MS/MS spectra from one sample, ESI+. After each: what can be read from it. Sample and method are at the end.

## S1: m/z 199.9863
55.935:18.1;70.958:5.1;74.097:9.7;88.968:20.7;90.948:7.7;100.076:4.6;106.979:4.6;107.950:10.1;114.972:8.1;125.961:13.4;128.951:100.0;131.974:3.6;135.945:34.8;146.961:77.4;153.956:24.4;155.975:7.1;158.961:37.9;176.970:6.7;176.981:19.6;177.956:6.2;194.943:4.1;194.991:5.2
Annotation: Likely inorganic or metal-containing ion. RT 0.1 min.

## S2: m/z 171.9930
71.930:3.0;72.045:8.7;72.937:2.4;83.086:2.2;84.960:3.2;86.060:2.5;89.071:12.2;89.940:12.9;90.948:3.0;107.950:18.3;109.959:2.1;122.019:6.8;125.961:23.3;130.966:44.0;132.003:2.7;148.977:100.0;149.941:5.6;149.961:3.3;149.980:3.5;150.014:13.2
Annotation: Likely inorganic or metal-containing ion. RT 0.1 min.

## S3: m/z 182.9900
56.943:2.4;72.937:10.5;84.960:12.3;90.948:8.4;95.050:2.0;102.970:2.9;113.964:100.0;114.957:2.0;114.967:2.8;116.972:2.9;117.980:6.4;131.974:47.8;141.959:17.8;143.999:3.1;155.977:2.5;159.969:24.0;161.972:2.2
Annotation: Likely inorganic or metal-containing ion. RT 0.1 min.

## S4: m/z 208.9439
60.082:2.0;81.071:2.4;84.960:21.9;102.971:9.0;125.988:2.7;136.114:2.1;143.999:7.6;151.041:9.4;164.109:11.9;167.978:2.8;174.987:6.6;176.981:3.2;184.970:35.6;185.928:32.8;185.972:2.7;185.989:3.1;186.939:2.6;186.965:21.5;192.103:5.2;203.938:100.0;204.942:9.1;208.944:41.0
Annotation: Likely inorganic or metal-containing ion. RT 0.1 min.

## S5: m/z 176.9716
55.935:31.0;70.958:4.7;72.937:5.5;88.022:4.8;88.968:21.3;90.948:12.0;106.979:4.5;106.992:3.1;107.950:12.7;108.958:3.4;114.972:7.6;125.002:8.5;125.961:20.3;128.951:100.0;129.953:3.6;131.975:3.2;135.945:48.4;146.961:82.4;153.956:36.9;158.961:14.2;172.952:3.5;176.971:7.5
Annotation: Likely inorganic or metal-containing ion. RT 0.1 min.

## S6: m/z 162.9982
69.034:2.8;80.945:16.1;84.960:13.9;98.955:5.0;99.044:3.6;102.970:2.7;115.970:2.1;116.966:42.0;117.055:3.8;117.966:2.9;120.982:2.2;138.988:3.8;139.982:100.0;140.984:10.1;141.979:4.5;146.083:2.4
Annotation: Likely inorganic or metal-containing ion. RT 0.1 min.

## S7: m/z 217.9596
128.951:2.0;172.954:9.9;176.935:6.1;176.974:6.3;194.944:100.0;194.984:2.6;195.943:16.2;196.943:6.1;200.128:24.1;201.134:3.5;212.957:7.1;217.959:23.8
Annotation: Likely inorganic or metal-containing ion. RT 0.1 min.

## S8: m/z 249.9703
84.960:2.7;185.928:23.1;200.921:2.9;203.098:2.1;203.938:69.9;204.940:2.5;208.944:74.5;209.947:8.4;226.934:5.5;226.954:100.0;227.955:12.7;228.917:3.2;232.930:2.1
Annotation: Likely inorganic or metal-containing ion. RT 0.1 min.

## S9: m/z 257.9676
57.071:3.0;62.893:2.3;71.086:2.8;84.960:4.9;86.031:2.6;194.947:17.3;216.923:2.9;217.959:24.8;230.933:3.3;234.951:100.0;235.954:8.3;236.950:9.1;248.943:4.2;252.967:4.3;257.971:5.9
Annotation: Likely inorganic or metal-containing ion. RT 0.1 min.

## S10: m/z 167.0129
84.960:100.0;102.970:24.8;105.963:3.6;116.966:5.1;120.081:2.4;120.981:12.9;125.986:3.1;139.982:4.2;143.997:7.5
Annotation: Likely inorganic or metal-containing ion. RT 0.1 min.

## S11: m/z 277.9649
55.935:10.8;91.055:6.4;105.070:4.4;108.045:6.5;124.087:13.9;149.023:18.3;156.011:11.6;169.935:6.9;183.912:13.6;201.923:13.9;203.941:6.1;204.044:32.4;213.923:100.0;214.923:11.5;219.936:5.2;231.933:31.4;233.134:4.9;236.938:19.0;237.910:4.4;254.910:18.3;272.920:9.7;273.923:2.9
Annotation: Likely inorganic or metal-containing ion. RT 0.1 min.

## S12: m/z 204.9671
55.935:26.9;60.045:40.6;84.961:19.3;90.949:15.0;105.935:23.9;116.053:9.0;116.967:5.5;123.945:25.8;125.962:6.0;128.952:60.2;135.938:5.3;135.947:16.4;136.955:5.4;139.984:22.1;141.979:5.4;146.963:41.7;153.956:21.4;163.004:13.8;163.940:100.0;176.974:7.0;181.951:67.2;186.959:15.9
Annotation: Likely inorganic or metal-containing ion. RT 0.1 min.

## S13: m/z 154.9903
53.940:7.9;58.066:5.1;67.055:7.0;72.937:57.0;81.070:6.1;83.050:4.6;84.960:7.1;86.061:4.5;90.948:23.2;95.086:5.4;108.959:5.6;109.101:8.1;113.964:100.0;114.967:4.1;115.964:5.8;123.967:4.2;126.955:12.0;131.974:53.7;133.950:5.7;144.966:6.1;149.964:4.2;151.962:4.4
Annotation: Likely inorganic or metal-containing ion. RT 0.1 min.

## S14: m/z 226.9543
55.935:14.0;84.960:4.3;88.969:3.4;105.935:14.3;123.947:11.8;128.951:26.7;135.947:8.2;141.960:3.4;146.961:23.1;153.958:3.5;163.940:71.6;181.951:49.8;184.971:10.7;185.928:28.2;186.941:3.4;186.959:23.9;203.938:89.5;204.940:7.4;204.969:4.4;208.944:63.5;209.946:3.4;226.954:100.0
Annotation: Likely inorganic or metal-containing ion. RT 0.2 min.

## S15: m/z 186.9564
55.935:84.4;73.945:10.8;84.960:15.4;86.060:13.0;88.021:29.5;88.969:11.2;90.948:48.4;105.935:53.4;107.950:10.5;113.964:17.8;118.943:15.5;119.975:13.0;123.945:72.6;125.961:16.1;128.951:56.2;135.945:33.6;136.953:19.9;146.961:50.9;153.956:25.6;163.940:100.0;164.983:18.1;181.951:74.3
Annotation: Likely inorganic or metal-containing ion. RT 0.2 min.

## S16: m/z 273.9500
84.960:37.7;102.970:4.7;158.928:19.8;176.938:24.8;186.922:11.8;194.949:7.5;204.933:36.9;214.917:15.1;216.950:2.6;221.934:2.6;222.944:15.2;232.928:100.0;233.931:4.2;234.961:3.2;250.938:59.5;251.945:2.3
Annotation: Likely inorganic or metal-containing ion. RT 0.2 min.

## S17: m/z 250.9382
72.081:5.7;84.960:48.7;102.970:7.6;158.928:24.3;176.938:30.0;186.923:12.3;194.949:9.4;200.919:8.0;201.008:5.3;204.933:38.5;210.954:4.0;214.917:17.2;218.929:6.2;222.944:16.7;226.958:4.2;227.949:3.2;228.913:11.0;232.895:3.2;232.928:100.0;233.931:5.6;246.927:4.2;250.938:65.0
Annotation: Likely inorganic or metal-containing ion. RT 0.2 min.

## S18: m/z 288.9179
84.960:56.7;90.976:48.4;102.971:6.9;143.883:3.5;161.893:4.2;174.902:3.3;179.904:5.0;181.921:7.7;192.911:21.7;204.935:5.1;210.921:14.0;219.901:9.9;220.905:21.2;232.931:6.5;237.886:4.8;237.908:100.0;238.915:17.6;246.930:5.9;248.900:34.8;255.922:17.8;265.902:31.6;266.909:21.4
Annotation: Likely inorganic or metal-containing ion. RT 0.2 min.

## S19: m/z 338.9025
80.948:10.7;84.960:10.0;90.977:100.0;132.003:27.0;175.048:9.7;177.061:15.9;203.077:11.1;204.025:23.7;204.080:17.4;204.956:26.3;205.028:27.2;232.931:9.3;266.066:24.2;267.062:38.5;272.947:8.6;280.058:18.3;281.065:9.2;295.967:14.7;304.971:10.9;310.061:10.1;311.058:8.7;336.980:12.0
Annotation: Likely inorganic or metal-containing ion. A better scan would help confirm this. RT 0.2 min.

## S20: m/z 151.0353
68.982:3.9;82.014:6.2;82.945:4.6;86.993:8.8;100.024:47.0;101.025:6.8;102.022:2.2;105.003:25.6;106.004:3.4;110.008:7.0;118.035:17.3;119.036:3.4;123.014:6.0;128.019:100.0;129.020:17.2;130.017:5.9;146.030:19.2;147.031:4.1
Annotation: Probably not a sample metabolite as such: magnesium adduct ion, MgC5H7N2O2+. RT 0.2 min.

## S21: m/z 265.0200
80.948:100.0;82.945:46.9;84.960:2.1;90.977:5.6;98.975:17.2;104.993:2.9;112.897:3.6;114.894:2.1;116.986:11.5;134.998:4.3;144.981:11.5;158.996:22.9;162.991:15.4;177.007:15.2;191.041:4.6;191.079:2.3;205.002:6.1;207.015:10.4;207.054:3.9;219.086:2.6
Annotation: Probably not a sample metabolite as such: iron adduct ion, FeC3H14N4O5Na+. RT 0.2 min.

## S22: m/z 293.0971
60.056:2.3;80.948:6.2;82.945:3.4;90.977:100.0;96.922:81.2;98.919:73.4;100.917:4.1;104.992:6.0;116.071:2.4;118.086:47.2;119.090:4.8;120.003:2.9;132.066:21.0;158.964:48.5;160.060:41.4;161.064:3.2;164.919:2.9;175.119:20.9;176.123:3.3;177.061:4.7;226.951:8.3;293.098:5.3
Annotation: Ion formula probably C10H17N2O8+. Much of the strong signal is not assigned to this ion. RT 0.2 min.

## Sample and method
Organism or sample type: Homo sapiens
MS platform: Q Exactive
Preparation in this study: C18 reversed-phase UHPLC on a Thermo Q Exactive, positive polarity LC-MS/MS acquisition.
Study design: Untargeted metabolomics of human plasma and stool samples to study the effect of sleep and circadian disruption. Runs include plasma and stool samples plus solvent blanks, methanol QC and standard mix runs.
Method: C18 RP-UHPLC, positive mode, Q Exactive
Material: blood plasma
Dataset: ONR HumanStudy
Repository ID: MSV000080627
